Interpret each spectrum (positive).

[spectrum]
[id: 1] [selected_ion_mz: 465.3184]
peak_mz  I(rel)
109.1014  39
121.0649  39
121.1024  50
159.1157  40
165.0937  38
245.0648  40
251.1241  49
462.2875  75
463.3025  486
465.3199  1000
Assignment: By mass alone: 121.0649 C8H9O+, 109.1014 C8H13+. No confident formula. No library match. Eluted at 7.8 min.

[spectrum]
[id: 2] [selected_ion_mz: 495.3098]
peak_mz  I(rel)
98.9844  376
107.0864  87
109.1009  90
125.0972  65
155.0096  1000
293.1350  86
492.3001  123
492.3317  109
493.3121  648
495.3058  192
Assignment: By mass alone: 109.1009 C8H13+. No confident formula. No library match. Eluted at 7.6 min.

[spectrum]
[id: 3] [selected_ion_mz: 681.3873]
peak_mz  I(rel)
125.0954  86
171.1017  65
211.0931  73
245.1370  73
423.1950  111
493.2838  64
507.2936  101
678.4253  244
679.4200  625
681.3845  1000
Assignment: By mass alone: 171.1017 C9H15O3+. No confident formula. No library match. Eluted at 7.8 min.

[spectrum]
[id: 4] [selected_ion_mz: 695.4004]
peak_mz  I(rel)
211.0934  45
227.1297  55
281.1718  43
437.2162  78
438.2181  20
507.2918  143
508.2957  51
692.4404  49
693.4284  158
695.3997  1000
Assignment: No confident formula. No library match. Eluted at 8.0 min.

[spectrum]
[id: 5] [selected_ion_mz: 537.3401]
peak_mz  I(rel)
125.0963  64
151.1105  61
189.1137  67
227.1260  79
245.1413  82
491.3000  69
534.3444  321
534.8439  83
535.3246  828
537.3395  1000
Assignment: By mass alone: 125.0963 C8H13O+. No confident formula. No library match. Eluted at 7.7 min.

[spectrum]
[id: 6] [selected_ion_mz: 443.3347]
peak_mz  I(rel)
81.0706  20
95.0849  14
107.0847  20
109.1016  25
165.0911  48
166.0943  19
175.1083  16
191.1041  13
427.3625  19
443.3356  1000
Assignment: By mass alone: 109.1016 C8H13+, 107.0847 C8H11+, 95.0849 C7H11+. No confident formula. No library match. Eluted at 7.9 min.

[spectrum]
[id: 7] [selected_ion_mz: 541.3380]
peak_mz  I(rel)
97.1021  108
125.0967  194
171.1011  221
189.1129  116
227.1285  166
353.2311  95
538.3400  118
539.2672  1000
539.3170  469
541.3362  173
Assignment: Tentative composition C29H49O9+. Another ion of the same compound would help confirm this. Eluted at 7.6 min.

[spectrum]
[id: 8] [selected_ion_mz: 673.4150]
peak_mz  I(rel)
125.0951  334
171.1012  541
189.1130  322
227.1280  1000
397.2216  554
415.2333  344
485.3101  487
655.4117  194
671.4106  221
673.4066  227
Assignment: No confident formula. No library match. Eluted at 8.0 min.

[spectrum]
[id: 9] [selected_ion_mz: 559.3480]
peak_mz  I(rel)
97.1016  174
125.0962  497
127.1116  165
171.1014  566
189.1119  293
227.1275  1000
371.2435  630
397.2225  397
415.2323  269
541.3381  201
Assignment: Tentative composition C29H51O10+. Eluted at 7.6 min.
Fragment ions: 97.1016 C7H13+; 125.0962 C8H13O+; 127.1116 C8H15O+; 171.1014 C9H15O3+; 189.1119 C9H17O4+; 227.1275 C12H19O4+; 371.2435 C20H35O6+; 397.2225 C21H33O7+; 415.2323 C21H35O8+; 541.3381 C29H49O9+ loss of H2O

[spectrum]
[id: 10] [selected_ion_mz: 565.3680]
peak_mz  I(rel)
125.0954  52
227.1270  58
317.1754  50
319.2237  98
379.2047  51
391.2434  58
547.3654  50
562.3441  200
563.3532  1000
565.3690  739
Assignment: Tentative composition C30H54NaO8+. Another ion of the same compound would help confirm this. Eluted at 7.9 min.

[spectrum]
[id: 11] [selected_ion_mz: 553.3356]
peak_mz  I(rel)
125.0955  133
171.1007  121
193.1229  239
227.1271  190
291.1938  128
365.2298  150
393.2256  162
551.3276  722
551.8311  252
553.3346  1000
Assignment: Tentative composition C28H50NaO9+. Eluted at 7.5 min.
Fragment ions: 125.0955 C8H13O+; 171.1007 C9H15O3+; 193.1229 C12H17O2+; 227.1271 C12H19O4+; 365.2298 C19H34NaO5+; 393.2256 C20H34NaO6+

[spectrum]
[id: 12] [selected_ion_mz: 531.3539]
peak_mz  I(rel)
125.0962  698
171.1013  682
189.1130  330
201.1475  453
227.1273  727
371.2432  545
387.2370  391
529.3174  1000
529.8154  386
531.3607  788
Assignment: By mass alone: 171.1013 C9H15O3+, 125.0962 C8H13O+. No confident formula. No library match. Eluted at 7.6 min.

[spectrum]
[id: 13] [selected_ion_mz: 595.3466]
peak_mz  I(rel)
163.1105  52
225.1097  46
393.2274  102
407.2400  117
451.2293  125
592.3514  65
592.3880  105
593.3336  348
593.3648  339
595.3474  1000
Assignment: No confident formula. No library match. Eluted at 7.8 min.

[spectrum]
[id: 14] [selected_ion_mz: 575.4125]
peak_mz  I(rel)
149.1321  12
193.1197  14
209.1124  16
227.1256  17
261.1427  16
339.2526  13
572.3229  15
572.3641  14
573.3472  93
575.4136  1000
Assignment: By mass alone: 149.1321 C11H17+. No confident formula. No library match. Eluted at 7.9 min.

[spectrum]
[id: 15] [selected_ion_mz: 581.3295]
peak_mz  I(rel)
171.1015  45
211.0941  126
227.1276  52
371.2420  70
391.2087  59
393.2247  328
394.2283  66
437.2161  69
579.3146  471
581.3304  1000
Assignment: The ion is C29H50NaO10+. Likely class: Glycerolipids. Eluted at 7.6 min.
Fragment ions: 171.1015 C9H15O3+; 211.0941 C9H16NaO4+; 227.1276 C12H19O4+; 371.2420 C20H35O6+; 391.2087 C20H32NaO6+; 437.2161 C21H34NaO8+; 581.3304 C29H50NaO10+ (precursor)

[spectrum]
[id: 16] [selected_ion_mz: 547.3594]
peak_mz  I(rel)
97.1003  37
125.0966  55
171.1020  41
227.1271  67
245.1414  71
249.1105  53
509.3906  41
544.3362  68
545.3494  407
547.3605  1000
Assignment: Tentative composition C30H52NaO7+. A better scan would help confirm this. Eluted at 8.0 min.

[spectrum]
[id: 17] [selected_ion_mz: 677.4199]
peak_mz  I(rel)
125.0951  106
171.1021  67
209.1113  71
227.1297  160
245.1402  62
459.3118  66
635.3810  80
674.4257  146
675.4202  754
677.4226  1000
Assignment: By mass alone: 171.1021 C9H15O3+. No confident formula. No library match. Eluted at 8.1 min.

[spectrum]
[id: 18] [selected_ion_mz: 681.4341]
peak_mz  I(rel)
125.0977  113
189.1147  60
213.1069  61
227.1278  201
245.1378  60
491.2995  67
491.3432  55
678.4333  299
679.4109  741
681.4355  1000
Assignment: Tentative composition C39H62NaO8+. A better scan would help confirm this. Eluted at 8.1 min.

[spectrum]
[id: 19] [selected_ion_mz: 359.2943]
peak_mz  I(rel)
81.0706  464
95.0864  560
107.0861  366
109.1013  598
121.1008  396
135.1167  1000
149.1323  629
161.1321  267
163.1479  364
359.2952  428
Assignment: Tentatively Lithocholic acid, CC(CCC(=O)O)C1CCC2C3CCC4CC(O)CCC4(C)C3CCC12C (C24H40O3, [M+H-H2O]+). Likely class: Steroids and steroid derivatives. Eluted at 7.5 min.
Structure candidates for C24H40O3 [M+H-H2O]+, most likely first: Lithocholic acid, CC(CCC(=O)O)C1CCC2C3CCC4CC(O)CCC4(C)C3CCC12C: 0.60; CC(CCC(=O)O)C1CCC2C3CCC4CCCC(O)C4(C)C3CCC12C: 0.04; 7alpha-Hydroxy-5beta-cholan-24-oic Acid, CC(CCC(=O)O)C1CCC2C3C(O)CC4CCCCC4(C)C3CCC12C: 0.03; something else: 0.33
Fragment ions: 81.0706 C6H9+; 107.0861 C8H11+; 109.1013 C8H13+; 121.1008 C9H13+; 135.1167 C10H15+; 149.1323 C11H17+; 161.1321 C12H17+; 163.1479 C12H19+; 359.2952 C24H39O2+ (precursor)

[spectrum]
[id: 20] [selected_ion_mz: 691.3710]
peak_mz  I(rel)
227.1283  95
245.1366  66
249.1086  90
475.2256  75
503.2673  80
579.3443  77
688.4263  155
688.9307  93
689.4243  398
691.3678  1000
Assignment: No confident formula. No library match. Eluted at 7.6 min.

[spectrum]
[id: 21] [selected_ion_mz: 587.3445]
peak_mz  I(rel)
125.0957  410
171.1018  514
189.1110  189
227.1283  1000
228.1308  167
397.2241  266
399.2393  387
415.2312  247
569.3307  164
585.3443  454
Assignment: By mass alone: 171.1018 C9H15O3+. No confident formula. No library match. Eluted at 7.6 min.

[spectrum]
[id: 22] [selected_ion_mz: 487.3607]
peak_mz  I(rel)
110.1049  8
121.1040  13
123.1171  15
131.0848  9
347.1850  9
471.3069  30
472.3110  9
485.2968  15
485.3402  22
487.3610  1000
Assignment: By mass alone: 131.0848 C10H11+, 123.1171 C9H15+. No confident formula. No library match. Eluted at 7.9 min.

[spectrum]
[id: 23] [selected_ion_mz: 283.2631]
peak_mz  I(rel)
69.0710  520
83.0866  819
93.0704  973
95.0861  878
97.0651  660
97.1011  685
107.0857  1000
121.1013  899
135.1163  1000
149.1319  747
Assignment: Ion C18H35O2+, likely [M+H]+ of C18H34O2; structure open. Likely class: Fatty Acyls. Eluted at 7.7 min.
Fragment ions: 93.0704 C7H9+; 95.0861 C7H11+; 97.0651 C6H9O+; 97.1011 C7H13+; 107.0857 C8H11+; 121.1013 C9H13+; 135.1163 C10H15+; 149.1319 C11H17+

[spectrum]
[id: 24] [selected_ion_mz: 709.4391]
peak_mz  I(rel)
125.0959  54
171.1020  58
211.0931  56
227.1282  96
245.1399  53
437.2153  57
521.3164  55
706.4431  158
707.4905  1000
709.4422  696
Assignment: By mass alone: 171.1020 C9H15O3+, 125.0959 C8H13O+. No confident formula. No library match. Eluted at 8.2 min.

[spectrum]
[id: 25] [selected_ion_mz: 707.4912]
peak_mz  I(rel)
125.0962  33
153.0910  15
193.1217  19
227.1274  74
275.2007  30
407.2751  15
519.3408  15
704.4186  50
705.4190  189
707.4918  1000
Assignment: By mass alone: 125.0962 C8H13O+. No confident formula. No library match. Eluted at 7.9 min.

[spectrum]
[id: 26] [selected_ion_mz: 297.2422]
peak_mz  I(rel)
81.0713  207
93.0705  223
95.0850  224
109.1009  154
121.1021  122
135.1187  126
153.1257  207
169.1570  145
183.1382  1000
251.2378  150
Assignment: The ion is C18H33O3+. A better scan would help confirm this. Eluted at 7.6 min.
Fragment ions: 93.0705 C7H9+; 95.0850 C7H11+; 109.1009 C8H13+; 183.1382 C11H19O2+; 251.2378 C17H31O+ loss of CH2O2

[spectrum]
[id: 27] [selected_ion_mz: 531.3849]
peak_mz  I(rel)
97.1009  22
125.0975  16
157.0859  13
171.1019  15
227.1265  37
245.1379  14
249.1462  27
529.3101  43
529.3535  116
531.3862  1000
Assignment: By mass alone: 171.1019 C9H15O3+, 157.0859 C8H13O3+, 97.1009 C7H13+. No confident formula. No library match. Eluted at 7.9 min.

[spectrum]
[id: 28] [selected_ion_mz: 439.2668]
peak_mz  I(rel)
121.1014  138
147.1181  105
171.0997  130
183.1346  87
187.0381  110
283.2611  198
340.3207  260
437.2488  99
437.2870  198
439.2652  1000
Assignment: By mass alone: 121.1014 C9H13+. No confident formula. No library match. Eluted at 7.9 min.

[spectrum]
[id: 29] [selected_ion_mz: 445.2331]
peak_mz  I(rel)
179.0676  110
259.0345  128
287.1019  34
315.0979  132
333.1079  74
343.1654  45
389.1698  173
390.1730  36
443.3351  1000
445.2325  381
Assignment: Tentative composition C20H39NaO7P+. Eluted at 8.1 min.

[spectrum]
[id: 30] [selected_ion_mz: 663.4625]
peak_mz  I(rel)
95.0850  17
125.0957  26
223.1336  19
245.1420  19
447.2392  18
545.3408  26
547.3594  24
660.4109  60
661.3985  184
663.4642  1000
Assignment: By mass alone: 95.0850 C7H11+. No confident formula. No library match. Eluted at 7.8 min.

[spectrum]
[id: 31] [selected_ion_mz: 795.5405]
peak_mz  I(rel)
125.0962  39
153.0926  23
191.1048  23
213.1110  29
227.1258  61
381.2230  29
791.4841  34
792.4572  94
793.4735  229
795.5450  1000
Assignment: By mass alone: 125.0962 C8H13O+. No confident formula. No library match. Eluted at 8.0 min.

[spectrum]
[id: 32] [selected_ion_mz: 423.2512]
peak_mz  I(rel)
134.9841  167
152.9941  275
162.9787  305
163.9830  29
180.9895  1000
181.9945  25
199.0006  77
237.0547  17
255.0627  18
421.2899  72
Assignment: Tentatively dibutyl 2-dibutoxyphosphorylbutanedioate, CCCCOC(=O)CC(C(=O)OCCCC)P(=O)(OCCCC)OCCCC (C20H39O7P, [M+H]+). Likely class: Organic phosphonic acids and derivatives. Eluted at 8.0 min.
Structure candidates for C20H39O7P [M+H]+, most likely first: dibutyl 2-dibutoxyphosphorylbutanedioate, CCCCOC(=O)CC(C(=O)OCCCC)P(=O)(OCCCC)OCCCC: 0.64; something else: 0.36
Fragment ions: 134.9841 C3H4O4P+; 152.9941 C3H6O5P+; 162.9787 C4H4O5P+; 180.9895 C4H6O6P+; 199.0006 C4H8O7P+

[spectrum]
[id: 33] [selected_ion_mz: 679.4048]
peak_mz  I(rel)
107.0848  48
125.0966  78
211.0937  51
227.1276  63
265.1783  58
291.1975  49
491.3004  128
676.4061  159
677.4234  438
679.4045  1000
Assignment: By mass alone: 125.0966 C8H13O+, 107.0848 C8H11+. No confident formula. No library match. Eluted at 7.9 min.

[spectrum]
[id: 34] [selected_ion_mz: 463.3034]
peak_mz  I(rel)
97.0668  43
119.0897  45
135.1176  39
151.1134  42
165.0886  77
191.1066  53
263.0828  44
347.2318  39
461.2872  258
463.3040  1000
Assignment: No confident formula. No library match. Eluted at 8.0 min.

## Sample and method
Organism: Homo sapiens
Acquired on: maXis
Preparation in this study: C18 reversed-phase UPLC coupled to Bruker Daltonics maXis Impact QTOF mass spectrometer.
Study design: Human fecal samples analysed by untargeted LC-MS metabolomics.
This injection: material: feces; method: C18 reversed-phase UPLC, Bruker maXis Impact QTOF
Title: ONR - Human- QTOF
